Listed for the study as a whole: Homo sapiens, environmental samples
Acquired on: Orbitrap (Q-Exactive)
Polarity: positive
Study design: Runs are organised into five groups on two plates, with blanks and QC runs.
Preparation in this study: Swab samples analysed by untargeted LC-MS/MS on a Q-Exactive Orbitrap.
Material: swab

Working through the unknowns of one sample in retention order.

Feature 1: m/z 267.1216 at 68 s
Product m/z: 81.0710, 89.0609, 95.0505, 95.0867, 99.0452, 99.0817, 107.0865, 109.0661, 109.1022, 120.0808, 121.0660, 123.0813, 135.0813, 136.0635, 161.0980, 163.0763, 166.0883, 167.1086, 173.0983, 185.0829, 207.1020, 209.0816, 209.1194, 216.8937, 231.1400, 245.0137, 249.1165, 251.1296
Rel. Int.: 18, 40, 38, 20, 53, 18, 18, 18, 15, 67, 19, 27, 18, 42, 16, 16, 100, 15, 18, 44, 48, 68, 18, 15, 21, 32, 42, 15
Precursor loses C2H4O2 to 207.1020. Fragments with one fitting formula: 120.0808 C8H10N+.

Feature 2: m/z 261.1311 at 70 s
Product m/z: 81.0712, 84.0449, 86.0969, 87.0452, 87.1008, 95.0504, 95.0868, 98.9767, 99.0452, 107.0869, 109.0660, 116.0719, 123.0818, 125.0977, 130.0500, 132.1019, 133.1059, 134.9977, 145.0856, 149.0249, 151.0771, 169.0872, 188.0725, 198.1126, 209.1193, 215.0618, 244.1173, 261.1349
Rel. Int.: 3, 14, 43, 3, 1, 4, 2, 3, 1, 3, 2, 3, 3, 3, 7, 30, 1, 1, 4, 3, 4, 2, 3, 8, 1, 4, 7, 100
Fragments with one fitting formula: 86.0969 C5H12N+, 84.0449 C4H6NO+.

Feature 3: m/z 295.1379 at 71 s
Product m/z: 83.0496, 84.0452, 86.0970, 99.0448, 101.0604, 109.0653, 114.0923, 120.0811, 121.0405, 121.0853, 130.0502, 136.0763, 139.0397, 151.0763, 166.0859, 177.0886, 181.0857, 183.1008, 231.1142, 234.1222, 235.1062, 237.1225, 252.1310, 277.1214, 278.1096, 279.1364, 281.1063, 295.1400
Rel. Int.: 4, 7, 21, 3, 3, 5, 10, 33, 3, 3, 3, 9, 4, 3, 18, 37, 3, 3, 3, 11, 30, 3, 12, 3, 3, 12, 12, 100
Fragments with one fitting formula: 139.0397 C7H7O3+, 136.0763 C8H10NO+, 130.0502 C5H8NO3+, 109.0653 C7H9O+, 101.0604 C5H9O2+, 99.0448 C5H7O2+, 86.0970 C5H12N+, 84.0452 C4H6NO+, 83.0496 C5H7O+.

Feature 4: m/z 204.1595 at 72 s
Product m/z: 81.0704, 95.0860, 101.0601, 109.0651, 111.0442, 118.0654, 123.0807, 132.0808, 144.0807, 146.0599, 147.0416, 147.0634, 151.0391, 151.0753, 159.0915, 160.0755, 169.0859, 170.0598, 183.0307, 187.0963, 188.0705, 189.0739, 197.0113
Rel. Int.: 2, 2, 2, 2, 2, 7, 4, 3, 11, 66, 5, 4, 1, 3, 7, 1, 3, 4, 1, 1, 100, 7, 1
Best ion formula, uncertain: C10H22NO3+. This scan alone may not settle the call. Much of the strong signal is not assigned to this ion.

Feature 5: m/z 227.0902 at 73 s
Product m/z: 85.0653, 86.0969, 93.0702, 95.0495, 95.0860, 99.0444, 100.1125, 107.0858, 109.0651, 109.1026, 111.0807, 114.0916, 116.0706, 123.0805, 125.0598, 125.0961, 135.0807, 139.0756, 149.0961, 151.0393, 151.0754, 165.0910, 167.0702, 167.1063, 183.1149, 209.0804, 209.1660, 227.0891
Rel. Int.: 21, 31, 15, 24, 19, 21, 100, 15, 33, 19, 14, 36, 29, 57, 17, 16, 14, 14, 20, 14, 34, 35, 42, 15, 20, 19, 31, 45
Precursor loses H2O to 209.0804, C2H4O2 to 167.0702. Fragments with one fitting formula: 149.0961 C10H13O+, 125.0598 C7H9O2+, 116.0706 C5H10NO2+, 111.0807 C7H11O+, 109.0651 C7H9O+, 107.0858 C8H11+, 99.0444 C5H7O2+, 95.0860 C7H11+, 95.0495 C6H7O+, 93.0702 C7H9+, 85.0653 C5H9O+.

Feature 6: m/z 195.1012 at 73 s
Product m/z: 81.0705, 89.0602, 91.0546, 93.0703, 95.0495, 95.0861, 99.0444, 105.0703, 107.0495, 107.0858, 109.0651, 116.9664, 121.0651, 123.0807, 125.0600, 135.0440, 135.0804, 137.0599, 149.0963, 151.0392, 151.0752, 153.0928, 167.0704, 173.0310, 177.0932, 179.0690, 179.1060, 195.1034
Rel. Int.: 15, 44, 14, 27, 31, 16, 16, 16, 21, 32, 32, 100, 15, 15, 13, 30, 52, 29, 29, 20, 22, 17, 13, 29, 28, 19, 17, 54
Precursor loses C2H4 to 167.0704, CH2O2 to 149.0963. Fragments with one fitting formula: 149.0963 C10H13O+, 125.0600 C7H9O2+, 121.0651 C8H9O+, 109.0651 C7H9O+, 107.0858 C8H11+, 107.0495 C7H7O+, 105.0703 C8H9+, 99.0444 C5H7O2+, 95.0861 C7H11+, 95.0495 C6H7O+, 93.0703 C7H9+, 91.0546 C7H7+, 89.0602 C4H9O2+, 81.0705 C6H9+.

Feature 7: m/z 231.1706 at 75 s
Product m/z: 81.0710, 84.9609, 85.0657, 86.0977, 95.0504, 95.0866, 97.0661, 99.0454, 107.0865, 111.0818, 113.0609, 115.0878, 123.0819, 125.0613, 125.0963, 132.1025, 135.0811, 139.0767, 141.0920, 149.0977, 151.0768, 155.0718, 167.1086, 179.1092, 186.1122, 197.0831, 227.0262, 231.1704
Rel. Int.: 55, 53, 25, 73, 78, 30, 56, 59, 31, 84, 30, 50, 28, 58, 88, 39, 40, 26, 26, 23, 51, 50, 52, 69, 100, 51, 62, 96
Composition C11H23N2O3+; not identified further. This scan alone may not settle the call.

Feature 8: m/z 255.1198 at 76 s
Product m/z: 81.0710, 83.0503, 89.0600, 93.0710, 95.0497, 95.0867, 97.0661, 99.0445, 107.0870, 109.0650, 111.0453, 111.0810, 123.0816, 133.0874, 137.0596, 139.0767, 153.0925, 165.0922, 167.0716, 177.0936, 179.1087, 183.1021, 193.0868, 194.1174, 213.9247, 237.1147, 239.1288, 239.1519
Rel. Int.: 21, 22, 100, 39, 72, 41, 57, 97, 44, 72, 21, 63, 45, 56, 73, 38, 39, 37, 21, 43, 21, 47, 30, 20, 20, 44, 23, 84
Fragments with one fitting formula: 111.0810 C7H11O+, 99.0445 C5H7O2+, 89.0600 C4H9O2+.

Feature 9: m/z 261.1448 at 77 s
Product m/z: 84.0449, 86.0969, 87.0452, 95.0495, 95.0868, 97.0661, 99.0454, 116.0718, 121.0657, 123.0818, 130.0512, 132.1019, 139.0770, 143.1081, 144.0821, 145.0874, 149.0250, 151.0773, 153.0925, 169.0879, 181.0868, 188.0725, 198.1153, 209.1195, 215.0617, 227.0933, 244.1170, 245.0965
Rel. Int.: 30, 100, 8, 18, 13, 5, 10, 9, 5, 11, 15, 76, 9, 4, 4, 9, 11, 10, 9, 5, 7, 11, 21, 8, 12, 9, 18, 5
ion: C4H6NO+ (C7H15NO4 lost), C5H12N+ (C6H9NO5 lost), -, C6H7O+ (C5H14N2O4 lost), -, -, -, -, C8H9O+ (C3H12N2O4 lost), -, -, C6H14NO2+ (C5H7NO3 lost), -, -, -, -, -, -, -, -, C10H13O3+ (CH8N2O2 lost), -, -, -, -, -, C11H18NO5+ (NH3 lost), -
Tentatively gamma-Glutamylleucine, CC(C)CC(NC(=O)CCC(N)C(=O)O)C(=O)O or a related isomer (C11H20N2O5, [M+H]+). Class: Carboxylic acids and derivatives. This scan alone may not settle the call. (p = 0.56).
Candidates for C11H20N2O5 [M+H]+, with the chance of each: gamma-Glutamylleucine, CC(C)CC(NC(=O)CCC(N)C(=O)O)C(=O)O 0.56 | gamma-Glu-Ile, CCC(C)C(NC(=O)CCC(N)C(=O)O)C(=O)O 0.08 | other 0.36

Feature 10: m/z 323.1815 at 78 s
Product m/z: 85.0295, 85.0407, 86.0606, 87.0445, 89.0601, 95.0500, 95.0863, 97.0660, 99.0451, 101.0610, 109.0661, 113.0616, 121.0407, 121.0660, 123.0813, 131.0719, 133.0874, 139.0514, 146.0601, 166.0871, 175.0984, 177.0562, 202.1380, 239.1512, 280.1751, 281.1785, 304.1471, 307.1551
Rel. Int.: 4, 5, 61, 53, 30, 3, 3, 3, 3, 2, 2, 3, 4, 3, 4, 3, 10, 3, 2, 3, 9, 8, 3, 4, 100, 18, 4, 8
Precursor loses HNCO to 280.1751. Fragments with one fitting formula: 89.0601 C4H9O2+, 87.0445 C4H7O2+, 86.0606 C4H8NO+. Tentative formulas, best first: C13H27N2O7+, score 0.29.

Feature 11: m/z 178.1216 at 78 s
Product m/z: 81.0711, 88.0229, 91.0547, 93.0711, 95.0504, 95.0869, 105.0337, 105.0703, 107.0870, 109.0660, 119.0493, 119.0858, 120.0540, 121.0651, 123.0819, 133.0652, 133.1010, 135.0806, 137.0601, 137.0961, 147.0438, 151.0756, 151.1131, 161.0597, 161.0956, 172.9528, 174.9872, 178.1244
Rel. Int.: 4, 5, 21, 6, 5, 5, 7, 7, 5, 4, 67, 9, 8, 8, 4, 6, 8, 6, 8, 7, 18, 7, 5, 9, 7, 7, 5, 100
Precursor loses NH3 to 161.0956, CH3NO to 133.1010, C3H9N to 119.0493. Fragments with one fitting formula: 137.0961 C9H13O+, 133.1010 C10H13+, 121.0651 C8H9O+, 119.0858 C9H11+, 105.0703 C8H9+, 91.0547 C7H7+. Tentative formulas, best first: C11H16NO+, score 0.43.

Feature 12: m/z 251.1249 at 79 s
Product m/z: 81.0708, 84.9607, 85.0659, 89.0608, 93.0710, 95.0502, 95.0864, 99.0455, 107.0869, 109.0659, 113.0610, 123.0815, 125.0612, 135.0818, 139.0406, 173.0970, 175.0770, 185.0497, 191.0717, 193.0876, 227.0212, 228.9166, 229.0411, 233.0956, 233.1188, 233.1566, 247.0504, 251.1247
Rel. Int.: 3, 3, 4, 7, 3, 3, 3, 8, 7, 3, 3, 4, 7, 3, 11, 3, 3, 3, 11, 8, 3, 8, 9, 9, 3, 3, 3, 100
Best ion formula, uncertain: C12H20NaO4+. This scan alone may not settle the call.

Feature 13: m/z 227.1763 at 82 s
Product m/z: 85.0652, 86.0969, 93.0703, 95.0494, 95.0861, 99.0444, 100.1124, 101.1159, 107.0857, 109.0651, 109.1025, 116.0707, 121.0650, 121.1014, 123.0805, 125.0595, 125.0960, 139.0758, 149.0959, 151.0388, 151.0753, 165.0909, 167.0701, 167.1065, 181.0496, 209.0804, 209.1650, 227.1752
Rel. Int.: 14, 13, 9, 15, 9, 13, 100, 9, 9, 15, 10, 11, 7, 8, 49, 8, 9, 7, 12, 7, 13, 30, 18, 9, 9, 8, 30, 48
ion: C5H9O+ (C7H14N2O lost), C5H12N+ (C7H11NO2 lost), C7H9+ (C5H14N2O2 lost), C6H7O+ (C6H16N2O lost), C7H11+ (C5H12N2O2 lost), C5H7O2+ (C7H16N2 lost), C6H14N+ (C6H9NO2 lost), -, C8H11+ (C4H12N2O2 lost), C7H9O+ (C5H14N2O lost), -, C5H10NO2+ (C7H13N lost), C8H9O+ (C4H14N2O lost), -, -, C7H9O2+ (C5H14N2 lost), -, C8H11O2+ (C4H12N2 lost), C10H13O+ (C2H10N2O lost), -, -, -, -, C10H15O2+ (C2H8N2 lost), -, -, C12H21N2O+ (H2O lost), C12H23N2O2+ (precursor)
Likely formula C12H22N2O2 ([M+H]+, ion C12H23N2O2+). (p = 0.74).
Candidates for C12H22N2O2 [M+H]+, with the chance of each: 1,8-diazacyclotetradecane-2,7-dione, O=C1CCCCC(=O)NCCCCCCN1 0.36 | other 0.64

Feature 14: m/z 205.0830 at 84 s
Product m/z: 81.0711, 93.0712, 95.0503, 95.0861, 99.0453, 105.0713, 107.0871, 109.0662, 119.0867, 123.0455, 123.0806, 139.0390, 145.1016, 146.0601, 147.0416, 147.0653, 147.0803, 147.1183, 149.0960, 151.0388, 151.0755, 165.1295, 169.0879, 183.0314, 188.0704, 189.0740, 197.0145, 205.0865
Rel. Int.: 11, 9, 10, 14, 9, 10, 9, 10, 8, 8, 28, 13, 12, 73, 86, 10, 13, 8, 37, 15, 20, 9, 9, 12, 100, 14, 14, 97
Fragments with one fitting formula: 139.0390 C7H7O3+, 95.0861 C7H11+.

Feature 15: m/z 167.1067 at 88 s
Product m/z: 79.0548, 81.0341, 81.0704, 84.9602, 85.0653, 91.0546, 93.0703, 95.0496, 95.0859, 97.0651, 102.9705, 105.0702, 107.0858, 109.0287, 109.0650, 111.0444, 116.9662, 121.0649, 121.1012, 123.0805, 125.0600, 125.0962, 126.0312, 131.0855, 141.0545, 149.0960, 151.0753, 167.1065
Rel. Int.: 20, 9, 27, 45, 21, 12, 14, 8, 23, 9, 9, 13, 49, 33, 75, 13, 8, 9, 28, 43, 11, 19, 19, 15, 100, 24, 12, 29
ion: C6H7+ (C4H8O2 lost), C5H5O+ (C5H10O lost), C6H9+ (C4H6O2 lost), -, C5H9O+ (C5H6O lost), C7H7+ (C3H8O2 lost), C7H9+ (C3H6O2 lost), C6H7O+ (C4H8O lost), C7H11+ (C3H4O2 lost), C6H9O+ (C4H6O lost), -, C8H9+ (C2H6O2 lost), C8H11+ (C2H4O2 lost), C6H5O2+ (C4H10 lost), C7H9O+ (C3H6O lost), C6H7O2+ (C4H8 lost), -, C8H9O+ (C2H6O lost), -, -, C7H9O2+ (C3H6 lost), -, -, C10H11+ (2 H2O lost), -, C10H13O+ (H2O lost), C9H11O2+ (CH4 lost), C10H15O2+ (precursor)
Likely formula C10H14O2 ([M+H]+, ion C10H15O2+). (p = 0.86)

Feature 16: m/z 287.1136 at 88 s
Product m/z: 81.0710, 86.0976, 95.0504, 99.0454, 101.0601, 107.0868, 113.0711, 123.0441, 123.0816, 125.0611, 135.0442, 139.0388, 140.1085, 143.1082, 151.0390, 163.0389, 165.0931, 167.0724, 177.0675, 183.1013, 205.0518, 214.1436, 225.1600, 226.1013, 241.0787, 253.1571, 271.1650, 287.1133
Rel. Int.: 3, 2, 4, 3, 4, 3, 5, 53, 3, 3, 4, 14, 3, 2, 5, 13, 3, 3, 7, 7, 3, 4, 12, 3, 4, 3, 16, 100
ion: -, -, -, -, C5H9O2+ (C8H10O5 lost), -, -, C7H7O2+ (C6H12O5 lost), -, -, C8H7O2+ (C5H12O5 lost), C7H7O3+ (C6H12O4 lost), -, -, C8H7O3+ (C5H12O4 lost), -, -, -, -, C10H15O3+ (C3H4O4 lost), -, -, -, -, -, -, -, C13H19O7+ (precursor)
Best ion formula, uncertain: C13H19O7+. This scan alone may not settle the call. (p = 0.76)

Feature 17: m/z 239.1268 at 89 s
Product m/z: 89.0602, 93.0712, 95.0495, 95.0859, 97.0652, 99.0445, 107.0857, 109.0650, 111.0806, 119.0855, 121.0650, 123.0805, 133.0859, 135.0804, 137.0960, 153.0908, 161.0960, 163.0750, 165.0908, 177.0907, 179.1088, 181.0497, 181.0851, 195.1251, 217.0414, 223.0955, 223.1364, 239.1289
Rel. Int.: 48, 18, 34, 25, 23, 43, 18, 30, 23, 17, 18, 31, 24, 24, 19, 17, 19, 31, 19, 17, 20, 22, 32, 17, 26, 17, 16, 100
ion: C4H9O2+ (C9H10O2 lost), -, C6H7O+ (C7H12O3 lost), C7H11+ (C6H8O4 lost), C6H9O+ (C7H10O3 lost), C5H7O2+ (C8H12O2 lost), C8H11+ (C5H8O4 lost), C7H9O+ (C6H10O3 lost), C7H11O+ (C6H8O3 lost), C9H11+ (C4H8O4 lost), C8H9O+ (C5H10O3 lost), -, C6H13O3+ (C7H6O lost), -, C9H13O+ (C4H6O3 lost), C9H13O2+ (C4H6O2 lost), C11H13O+ (C2H6O3 lost), C10H11O2+ (C3H8O2 lost), C10H13O2+ (C3H6O2 lost), C11H13O2+ (C2H6O2 lost), -, C9H9O4+ (C4H10 lost), C10H13O3+ (C3H6O lost), -, -, C12H15O4+ (CH4 lost), -, C13H19O4+ (precursor)
Composition C13H19O4+; not identified further. This scan alone may not settle the call. (p = 0.92)

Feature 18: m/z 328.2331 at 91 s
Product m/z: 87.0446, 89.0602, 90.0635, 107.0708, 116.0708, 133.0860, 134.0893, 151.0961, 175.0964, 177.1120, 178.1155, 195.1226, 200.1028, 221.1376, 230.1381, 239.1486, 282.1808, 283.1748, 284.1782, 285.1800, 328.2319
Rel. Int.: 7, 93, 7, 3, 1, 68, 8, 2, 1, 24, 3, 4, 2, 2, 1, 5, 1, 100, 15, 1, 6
ion: C4H7O2+, C4H9O2+, -, -, -, C6H13O3+ (C8H21NO4 lost), -, -, -, C8H17O4+ (C6H17NO3 lost), -, C8H19O5+ (C6H15NO2 lost), -, -, -, C10H23O6+ (C4H11NO lost), -, C12H27O7+ (C2H7N lost), -, -, C14H34NO7+ (precursor)
[M+NH4]+ of C14H30O7; best candidate, uncertain: CCOCCOCCOCCOCCOCCOCCO. Class: Organooxygen compounds. (p = 0.62).
Candidates for C14H30O7 [M+NH4]+, with the chance of each: CCOCCOCCOCCOCCOCCOCCO 0.62 | other 0.38

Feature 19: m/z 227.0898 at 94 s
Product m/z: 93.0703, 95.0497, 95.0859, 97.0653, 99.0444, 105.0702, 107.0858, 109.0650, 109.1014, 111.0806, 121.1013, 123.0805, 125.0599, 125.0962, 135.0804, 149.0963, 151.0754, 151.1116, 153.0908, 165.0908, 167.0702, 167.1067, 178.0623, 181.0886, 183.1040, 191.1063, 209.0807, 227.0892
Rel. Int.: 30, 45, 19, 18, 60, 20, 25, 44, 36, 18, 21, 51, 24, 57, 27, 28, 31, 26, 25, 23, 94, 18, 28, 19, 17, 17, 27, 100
Precursor loses H2O to 209.0807, C2H2O3 to 153.0908. Fragments with one fitting formula: 149.0963 C10H13O+, 125.0599 C7H9O2+, 111.0806 C7H11O+, 109.1014 C8H13+, 109.0650 C7H9O+, 107.0858 C8H11+, 99.0444 C5H7O2+, 97.0653 C6H9O+, 95.0859 C7H11+.
